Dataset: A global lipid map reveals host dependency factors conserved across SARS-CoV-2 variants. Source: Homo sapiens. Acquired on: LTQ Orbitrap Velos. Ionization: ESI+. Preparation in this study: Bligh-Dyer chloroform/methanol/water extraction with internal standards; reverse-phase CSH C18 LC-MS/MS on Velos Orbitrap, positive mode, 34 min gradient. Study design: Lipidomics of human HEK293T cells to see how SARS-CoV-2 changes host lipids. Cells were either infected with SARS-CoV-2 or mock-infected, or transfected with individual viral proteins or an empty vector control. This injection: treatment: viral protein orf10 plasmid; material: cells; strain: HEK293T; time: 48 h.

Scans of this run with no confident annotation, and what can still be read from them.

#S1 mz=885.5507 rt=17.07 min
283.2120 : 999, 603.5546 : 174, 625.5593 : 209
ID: Best ion formula, uncertain: C45H83NaO13P+. This scan alone may not settle the call. Much of the strong signal is not assigned to this ion.

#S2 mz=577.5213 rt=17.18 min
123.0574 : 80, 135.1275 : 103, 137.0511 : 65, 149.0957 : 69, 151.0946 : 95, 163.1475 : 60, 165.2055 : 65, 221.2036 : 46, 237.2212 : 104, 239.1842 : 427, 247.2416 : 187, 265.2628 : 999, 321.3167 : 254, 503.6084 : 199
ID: Composition C37H69O4+; not identified further. This scan alone may not settle the call. Much of the strong signal is not assigned to this ion.

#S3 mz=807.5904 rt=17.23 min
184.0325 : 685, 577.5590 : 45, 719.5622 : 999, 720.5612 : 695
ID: Tentatively the lipid PC 34:2;O2 (C42H80NO10P, [M+NH4]+). This scan alone may not settle the call. (p = 0.69)

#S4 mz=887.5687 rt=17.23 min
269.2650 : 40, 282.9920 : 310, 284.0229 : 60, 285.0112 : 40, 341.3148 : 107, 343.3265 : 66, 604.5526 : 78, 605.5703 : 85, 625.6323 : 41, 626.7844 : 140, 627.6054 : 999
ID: Best ion formula, uncertain: C47H84O13P+. This scan alone may not settle the call.

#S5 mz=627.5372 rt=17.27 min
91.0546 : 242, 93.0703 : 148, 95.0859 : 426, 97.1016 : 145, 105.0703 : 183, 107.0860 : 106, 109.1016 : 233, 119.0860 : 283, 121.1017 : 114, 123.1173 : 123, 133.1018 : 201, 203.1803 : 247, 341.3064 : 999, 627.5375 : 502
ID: Peaks explained: 341.3064 C21H41O3+, 119.0860 C9H11+, 95.0859 C7H11+. Best ion formula, uncertain: C41H71O4+.

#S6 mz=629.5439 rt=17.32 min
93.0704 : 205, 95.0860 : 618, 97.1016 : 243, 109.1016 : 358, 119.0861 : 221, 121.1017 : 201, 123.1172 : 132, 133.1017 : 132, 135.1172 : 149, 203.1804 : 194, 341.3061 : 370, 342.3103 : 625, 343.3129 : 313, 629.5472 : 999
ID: Best ion formula, uncertain: C41H71O4+. The selected precursor is its M+2 isotope peak. (p = 0.78)

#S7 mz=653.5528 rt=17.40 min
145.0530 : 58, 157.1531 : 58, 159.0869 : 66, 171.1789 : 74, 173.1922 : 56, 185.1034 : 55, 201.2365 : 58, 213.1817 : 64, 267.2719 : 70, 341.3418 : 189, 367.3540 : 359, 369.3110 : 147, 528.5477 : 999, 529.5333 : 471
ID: Composition C43H73O4+; not identified further. This scan alone may not settle the call. Much of the strong signal is not assigned to this ion.

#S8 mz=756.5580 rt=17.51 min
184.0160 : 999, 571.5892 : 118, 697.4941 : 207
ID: Ion C42H79NO8P+, likely [M+H]+ of C42H78NO8P; structure open. This scan alone may not settle the call. (p = 0.76)
